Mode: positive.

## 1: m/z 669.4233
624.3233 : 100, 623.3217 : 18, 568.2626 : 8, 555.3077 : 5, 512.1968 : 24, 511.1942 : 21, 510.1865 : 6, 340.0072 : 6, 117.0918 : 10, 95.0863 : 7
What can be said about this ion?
Low-mass fragments fit 117.0918 C6H13O2+, 95.0863 C7H11+. Elutes at 3029 s.

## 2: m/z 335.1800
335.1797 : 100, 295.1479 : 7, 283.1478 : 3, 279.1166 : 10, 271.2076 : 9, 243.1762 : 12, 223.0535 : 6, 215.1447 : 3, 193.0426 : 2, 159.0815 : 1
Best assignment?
Candidate ion formulas, none certain: C20H28ClO2+ (100% of fragment height). Precursor loses C4H8 to 279.1166. Elutes at 3042 s.

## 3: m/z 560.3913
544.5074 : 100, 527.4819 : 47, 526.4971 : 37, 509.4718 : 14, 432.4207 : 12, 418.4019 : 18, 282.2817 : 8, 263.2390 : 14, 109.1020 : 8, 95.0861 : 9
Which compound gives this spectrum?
Low-mass fragments fit 109.1020 C8H13+, 95.0861 C7H11+. Elutes at 3278 s.

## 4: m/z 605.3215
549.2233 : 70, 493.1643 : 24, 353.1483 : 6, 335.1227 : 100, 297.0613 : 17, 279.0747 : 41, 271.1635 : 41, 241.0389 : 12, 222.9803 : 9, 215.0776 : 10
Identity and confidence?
Ion formula C33H51O6P2+; adduct and structure open. A better scan would help confirm this. Some main peaks are unassigned, so the spectrum may be mixed. Elutes at 3010 s.

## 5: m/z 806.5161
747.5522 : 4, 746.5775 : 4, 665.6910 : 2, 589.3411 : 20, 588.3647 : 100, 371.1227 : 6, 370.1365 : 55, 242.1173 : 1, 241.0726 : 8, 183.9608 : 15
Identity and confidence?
Ion formula probably C48H69N3NaO6+. A better scan would help confirm this. Elutes at 3267 s.

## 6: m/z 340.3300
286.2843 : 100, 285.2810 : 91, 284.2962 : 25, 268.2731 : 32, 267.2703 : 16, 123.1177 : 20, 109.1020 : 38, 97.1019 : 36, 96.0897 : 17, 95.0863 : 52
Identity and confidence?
Low-mass fragments fit 123.1177 C9H15+, 109.1020 C8H13+, 97.1019 C7H13+, 95.0863 C7H11+. Elutes at 3232 s.

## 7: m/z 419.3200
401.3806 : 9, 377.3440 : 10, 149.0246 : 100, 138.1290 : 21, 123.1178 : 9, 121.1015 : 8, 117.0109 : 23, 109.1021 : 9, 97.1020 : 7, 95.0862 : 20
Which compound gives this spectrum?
Ion formula probably C26H43O4+. Class: Benzene and substituted derivatives. Elutes at 3001 s.
Assigned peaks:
95.0862 = C7H11+
97.1020 = C7H13+
109.1021 = C8H13+
121.1015 = C9H13+
123.1178 = C9H15+
149.0246 = C8H5O3+

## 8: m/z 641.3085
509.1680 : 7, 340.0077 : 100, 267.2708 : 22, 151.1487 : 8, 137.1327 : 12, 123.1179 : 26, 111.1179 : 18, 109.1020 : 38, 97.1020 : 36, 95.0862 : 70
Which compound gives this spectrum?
Low-mass fragments fit 151.1487 C11H19+, 123.1179 C9H15+, 111.1179 C8H15+, 109.1020 C8H13+, 97.1020 C7H13+, 95.0862 C7H11+. Elutes at 3239 s.

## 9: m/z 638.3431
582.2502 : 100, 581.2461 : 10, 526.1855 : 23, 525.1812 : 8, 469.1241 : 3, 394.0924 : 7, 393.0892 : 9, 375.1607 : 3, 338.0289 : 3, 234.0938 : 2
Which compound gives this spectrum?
Ion formula C33H54NO7P2+; adduct and structure open. This ion alone may not settle the call. Some main peaks are unassigned, so the spectrum may be mixed. Elutes at 3264 s.

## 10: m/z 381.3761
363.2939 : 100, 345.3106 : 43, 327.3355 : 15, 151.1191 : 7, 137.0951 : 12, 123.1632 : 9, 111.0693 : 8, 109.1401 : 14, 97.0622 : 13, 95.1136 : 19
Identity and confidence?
Ion formula C25H49O2+; adduct and structure open. A better scan would help confirm this. Elutes at 3193 s.

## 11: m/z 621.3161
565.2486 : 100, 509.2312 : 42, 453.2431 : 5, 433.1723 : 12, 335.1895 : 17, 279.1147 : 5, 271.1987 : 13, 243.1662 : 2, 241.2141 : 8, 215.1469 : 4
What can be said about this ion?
Ion formula C33H51O7P2+; adduct and structure open. A better scan would help confirm this. Elutes at 3007 s.

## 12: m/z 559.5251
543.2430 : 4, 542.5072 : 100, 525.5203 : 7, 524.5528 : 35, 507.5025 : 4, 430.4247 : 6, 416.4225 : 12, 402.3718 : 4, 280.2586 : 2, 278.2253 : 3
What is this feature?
Ion formula probably C36H67N2O2+. A better scan would help confirm this. Some main peaks are unassigned, so the spectrum may be mixed. Elutes at 3226 s.

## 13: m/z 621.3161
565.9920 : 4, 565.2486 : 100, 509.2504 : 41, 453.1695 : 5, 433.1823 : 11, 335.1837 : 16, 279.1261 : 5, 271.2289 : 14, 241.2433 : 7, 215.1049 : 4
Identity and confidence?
Ion formula C33H51O7P2+; adduct and structure open. A better scan would help confirm this. Elutes at 3197 s.

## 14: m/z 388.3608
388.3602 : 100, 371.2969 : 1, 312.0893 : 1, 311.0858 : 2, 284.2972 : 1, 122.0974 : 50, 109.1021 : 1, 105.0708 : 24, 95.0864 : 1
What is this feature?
Likely formula C26H45NO ([M+H]+, ion C26H46NO+). Class: Fatty Acyls. Elutes at 3223 s.
Assigned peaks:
105.0708 = C8H9+
122.0974 = C8H12N+
388.3602 = precursor
Possible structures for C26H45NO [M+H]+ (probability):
N-(2-phenylethyl)octadecanamide, CCCCCCCCCCCCCCCCCC(=O)NCCc1ccccc1 (in silico): 17%
something else: 83%

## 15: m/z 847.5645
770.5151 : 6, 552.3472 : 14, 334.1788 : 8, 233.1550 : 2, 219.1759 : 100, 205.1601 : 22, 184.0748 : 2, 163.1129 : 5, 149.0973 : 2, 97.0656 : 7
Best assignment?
Low-mass fragments fit 163.1129 C11H15O+, 97.0656 C6H9O+. Elutes at 3324 s.

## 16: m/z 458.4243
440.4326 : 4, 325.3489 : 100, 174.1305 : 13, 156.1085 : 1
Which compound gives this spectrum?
Ion formula probably C27H56NO4+. Elutes at 3235 s.
Assigned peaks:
325.3489 = C22H45O+

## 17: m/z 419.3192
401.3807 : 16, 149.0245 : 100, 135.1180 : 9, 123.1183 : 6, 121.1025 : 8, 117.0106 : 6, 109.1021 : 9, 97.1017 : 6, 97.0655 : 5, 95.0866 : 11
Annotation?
Tentatively Octyl decyl phthalate, CCCCCCCCCCOC(=O)c1ccccc1C(=O)OCCCCCCCC or a related isomer (C26H42O4, [M+H]+). Class: Benzene and substituted derivatives. Elutes at 3216 s.
Assigned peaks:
95.0866 = C7H11+
97.0655 = C6H9O+
97.1017 = C7H13+
109.1021 = C8H13+
121.1025 = C9H13+
123.1183 = C9H15+
135.1180 = C10H15+
149.0245 = C8H5O3+
Possible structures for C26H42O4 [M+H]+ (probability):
Octyl decyl phthalate, CCCCCCCCCCOC(=O)c1ccccc1C(=O)OCCCCCCCC: 5%
Dinonyl phthalate, CCCCCCCCCOC(=O)c1ccccc1C(=O)OCCCCCCCCC: 4%
Diisononyl phthalate, CC(C)CCCCCCOC(=O)c1ccccc1C(=O)OCCCCCCC(C)C: 4%
2-O-dodecyl 1-O-hexyl benzene-1,2-dicarboxylate, CCCCCCCCCCCCOC(=O)c1ccccc1C(=O)OCCCCCC: 3%
1-O-dodecyl 2-O-(4-methylpentyl) benzene-1,2-dicarboxylate, CCCCCCCCCCCCOC(=O)c1ccccc1C(=O)OCCCC(C)C: 3%
something else: 81%

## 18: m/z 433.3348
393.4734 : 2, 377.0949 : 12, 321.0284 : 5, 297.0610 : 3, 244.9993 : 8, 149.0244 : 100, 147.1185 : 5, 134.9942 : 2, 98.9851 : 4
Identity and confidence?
Likely formula C27H44O4 ([M+H]+, ion C27H45O4+). A better scan would help confirm this. Elutes at 3250 s.
Assigned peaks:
147.1185 = C11H15+
149.0244 = C8H5O3+

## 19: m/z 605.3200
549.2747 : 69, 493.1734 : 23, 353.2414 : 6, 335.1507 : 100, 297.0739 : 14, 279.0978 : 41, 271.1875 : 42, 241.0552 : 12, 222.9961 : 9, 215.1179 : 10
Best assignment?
Ion formula C33H51O6P2+; adduct and structure open. A better scan would help confirm this. Elutes at 3152 s.

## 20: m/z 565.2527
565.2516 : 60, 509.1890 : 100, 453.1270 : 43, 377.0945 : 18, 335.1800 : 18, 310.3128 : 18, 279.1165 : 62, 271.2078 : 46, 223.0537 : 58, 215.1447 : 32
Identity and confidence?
Ion formula probably C29H43O7P2+. Elutes at 3185 s.
Assigned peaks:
215.1447 = C15H19O+
223.0537 = C11H12O3P+
271.2078 = C19H27O+
279.1165 = C15H20O3P+
335.1800 = C19H28O3P+
377.0945 = C15H23O7P2+
453.1270 = C21H27O7P2+
509.1890 = C25H35O7P2+
565.2516 = precursor

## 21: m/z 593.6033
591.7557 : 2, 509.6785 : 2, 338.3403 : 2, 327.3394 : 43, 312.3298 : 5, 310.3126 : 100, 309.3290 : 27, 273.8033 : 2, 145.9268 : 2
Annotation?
[M+H]+ of C38H76N2O2; probably CCCCCCCCCCCCCCCCCC(=O)NCCNC(=O)CCCCCCCCCCCCCCCCC or a near isomer. Class: Fatty Acyls. Elutes at 3065 s.
Assigned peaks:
309.3290 = C20H41N2+
310.3126 = C20H40NO+
312.3298 = C20H42NO+
327.3394 = C20H43N2O+
Possible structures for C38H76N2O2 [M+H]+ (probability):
CCCCCCCCCCCCCCCCCC(=O)NCCNC(=O)CCCCCCCCCCCCCCCCC: 74%
something else: 26%

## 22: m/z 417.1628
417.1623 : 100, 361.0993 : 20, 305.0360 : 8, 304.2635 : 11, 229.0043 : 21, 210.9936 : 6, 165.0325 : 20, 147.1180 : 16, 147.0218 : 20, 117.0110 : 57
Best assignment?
Tentatively CC(C)(C)c1ccc(OP2OCC3(COP(O)OC3)CO2)c(C(C)(C)C)c1 or a related isomer (C19H30O6P2, [M+H]+). Elutes at 2959 s.
Assigned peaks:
147.0218 = C5H8O3P+
147.1180 = C11H15+
210.9936 = C5H9O5P2+
229.0043 = C5H11O6P2+
305.0360 = C11H15O6P2+
361.0993 = C15H23O6P2+
417.1623 = precursor
Possible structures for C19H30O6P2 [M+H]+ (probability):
CC(C)(C)c1ccc(OP2OCC3(COP(O)OC3)CO2)c(C(C)(C)C)c1: 35%
CC(C)(C)c1cccc(C(C)(C)C)c1OP1OCC2(COP(O)OC2)CO1 (in silico): 3%
something else: 62%

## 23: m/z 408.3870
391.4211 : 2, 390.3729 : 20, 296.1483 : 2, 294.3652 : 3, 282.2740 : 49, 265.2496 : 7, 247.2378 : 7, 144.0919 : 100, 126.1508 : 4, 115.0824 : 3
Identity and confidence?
Ion formula C26H50NO2+; adduct and structure open. A better scan would help confirm this. Elutes at 2972 s.

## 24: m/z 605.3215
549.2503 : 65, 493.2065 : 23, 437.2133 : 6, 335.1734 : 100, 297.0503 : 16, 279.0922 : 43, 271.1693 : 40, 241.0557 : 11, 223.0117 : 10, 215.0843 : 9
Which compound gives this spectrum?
Ion formula C33H51O6P2+; adduct and structure open. A better scan would help confirm this. Elutes at 3009 s.

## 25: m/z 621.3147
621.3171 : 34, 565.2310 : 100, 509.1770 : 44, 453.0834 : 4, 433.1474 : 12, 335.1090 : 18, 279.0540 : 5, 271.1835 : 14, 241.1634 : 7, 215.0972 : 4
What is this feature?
Ion formula C33H51O7P2+; adduct and structure open. A better scan would help confirm this. Some main peaks are unassigned, so the spectrum may be mixed. Elutes at 3132 s.

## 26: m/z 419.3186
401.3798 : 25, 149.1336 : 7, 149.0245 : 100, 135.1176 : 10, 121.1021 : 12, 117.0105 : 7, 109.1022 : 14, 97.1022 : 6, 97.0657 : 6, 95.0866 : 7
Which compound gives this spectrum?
Likely formula C26H42O4 ([M+H]+, ion C26H43O4+). Elutes at 3153 s.
Assigned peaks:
95.0866 = C7H11+
97.0657 = C6H9O+
97.1022 = C7H13+
109.1022 = C8H13+
121.1021 = C9H13+
135.1176 = C10H15+
149.0245 = C8H5O3+
149.1336 = C11H17+

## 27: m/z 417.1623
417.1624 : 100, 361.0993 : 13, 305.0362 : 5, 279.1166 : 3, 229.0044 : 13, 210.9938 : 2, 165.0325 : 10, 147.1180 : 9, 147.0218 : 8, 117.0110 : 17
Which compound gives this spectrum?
Tentatively CC(C)(C)c1ccc(OP2OCC3(COP(O)OC3)CO2)c(C(C)(C)C)c1 or a related isomer (C19H30O6P2, [M+H]+). Elutes at 3081 s.
Assigned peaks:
147.0218 = C5H8O3P+
147.1180 = C11H15+
210.9938 = C5H9O5P2+
229.0044 = C5H11O6P2+
279.1166 = C15H20O3P+
305.0362 = C11H15O6P2+
361.0993 = C15H23O6P2+
417.1624 = precursor
Possible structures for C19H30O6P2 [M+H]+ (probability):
CC(C)(C)c1ccc(OP2OCC3(COP(O)OC3)CO2)c(C(C)(C)C)c1: 35%
CC(C)(C)c1cccc(C(C)(C)C)c1OP1OCC2(COP(O)OC2)CO1 (in silico): 3%
something else: 62%

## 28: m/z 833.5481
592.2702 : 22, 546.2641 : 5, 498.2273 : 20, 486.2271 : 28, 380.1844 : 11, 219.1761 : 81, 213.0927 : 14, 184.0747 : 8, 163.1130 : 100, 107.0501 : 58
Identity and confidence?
Low-mass fragments fit 163.1130 C11H15O+, 107.0501 C7H7O+. Elutes at 3014 s.

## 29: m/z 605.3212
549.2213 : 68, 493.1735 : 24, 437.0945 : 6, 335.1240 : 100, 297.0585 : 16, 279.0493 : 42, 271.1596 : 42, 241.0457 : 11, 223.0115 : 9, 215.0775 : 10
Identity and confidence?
Ion formula C33H51O6P2+; adduct and structure open. A better scan would help confirm this. Some main peaks are unassigned, so the spectrum may be mixed. Elutes at 3211 s.

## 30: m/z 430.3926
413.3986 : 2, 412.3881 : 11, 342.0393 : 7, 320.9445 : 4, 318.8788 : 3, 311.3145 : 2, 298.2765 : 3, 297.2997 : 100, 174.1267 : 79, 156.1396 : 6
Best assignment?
Ion formula C25H52NO4+; adduct and structure open. A better scan would help confirm this. Elutes at 2963 s.

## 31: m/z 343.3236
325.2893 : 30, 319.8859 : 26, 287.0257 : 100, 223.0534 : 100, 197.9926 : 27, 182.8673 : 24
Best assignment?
Likely formula C21H42O3 ([M+H]+, ion C21H43O3+). Elutes at 3002 s.

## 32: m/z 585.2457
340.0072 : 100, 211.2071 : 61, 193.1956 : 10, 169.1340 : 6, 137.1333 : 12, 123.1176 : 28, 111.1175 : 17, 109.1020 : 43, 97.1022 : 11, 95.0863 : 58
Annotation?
Low-mass fragments fit 137.1333 C10H17+, 123.1176 C9H15+, 111.1175 C8H15+, 109.1020 C8H13+, 97.1022 C7H13+, 95.0863 C7H11+. Elutes at 3204 s.

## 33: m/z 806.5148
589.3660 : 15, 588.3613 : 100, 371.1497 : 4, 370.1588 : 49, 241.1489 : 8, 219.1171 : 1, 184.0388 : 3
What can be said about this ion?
Likely formula C48H69N3O6 ([M+Na]+, ion C48H69N3NaO6+). Class: Benzene and substituted derivatives. A better scan would help confirm this. Elutes at 2969 s.
Assigned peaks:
588.3613 = C37H47N3NaO2+
Possible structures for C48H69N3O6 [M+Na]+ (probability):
Irganox 3114, CC(C)(C)c1cc(Cn2c(=O)n(Cc3cc(C(C)(C)C)c(O)c(C(C)(C)C)c3)c(=O)n(Cc3cc(C(C)(C)C)c(O)c(C(C)(C)C)c3)c2=O)cc(C(C)(C)C)c1O: 30%
something else: 70%

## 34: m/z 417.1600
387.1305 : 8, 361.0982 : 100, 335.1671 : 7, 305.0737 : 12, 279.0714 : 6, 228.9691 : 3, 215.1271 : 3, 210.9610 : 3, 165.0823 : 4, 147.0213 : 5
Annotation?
Ion formula probably C22H26ClN2O4+. Elutes at 3022 s.
Assigned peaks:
147.0213 = C6H8ClO2+
335.1671 = C22H23O3+
361.0982 = C18H18ClN2O4+

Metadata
Sample origin: Mus musculus
Mass spectrometer: LTQ Orbitrap Velos
Preparation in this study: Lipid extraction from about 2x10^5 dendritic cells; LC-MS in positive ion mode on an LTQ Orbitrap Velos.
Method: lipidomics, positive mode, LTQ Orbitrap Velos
Material: dendritic cells
Time: 12 h
Treatment: mock inoculum
Study: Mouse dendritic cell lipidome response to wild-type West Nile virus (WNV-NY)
